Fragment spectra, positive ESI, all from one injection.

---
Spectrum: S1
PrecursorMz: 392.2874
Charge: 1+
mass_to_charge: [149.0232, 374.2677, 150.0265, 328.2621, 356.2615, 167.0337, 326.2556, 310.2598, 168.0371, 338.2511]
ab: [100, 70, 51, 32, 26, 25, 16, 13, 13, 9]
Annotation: The ion is C24H39O4+. The selected precursor is its M+1 isotope peak. Elutes at 5.8 min.

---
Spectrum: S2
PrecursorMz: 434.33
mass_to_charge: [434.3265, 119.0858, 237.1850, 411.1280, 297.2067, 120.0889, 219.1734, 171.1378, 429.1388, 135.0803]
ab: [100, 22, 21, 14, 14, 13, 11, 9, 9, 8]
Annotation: Small ions: 171.1378 C10H19O2+, 135.0803 C9H11O+, 119.0858 C9H11+. No confident formula. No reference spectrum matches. Elutes at 5.9 min.

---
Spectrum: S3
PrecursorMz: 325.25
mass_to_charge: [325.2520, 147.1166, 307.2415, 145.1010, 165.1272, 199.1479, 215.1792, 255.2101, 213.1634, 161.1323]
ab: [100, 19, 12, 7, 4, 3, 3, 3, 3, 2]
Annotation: Small ions: 165.1272 C11H17O+, 161.1323 C12H17+, 147.1166 C11H15+, 145.1010 C11H13+. No confident formula. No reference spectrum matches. Elutes at 5.8 min.

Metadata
Organism: Homo sapiens
Acquired on: Q Exactive
Study design: Fecal samples from participants of a citizen-science gut microbiome project (American Gut and UK gut) were analysed by mass spectrometry.
Sample metadata: method: Q Exactive; material: feces
Dataset: AMG SeedGrant
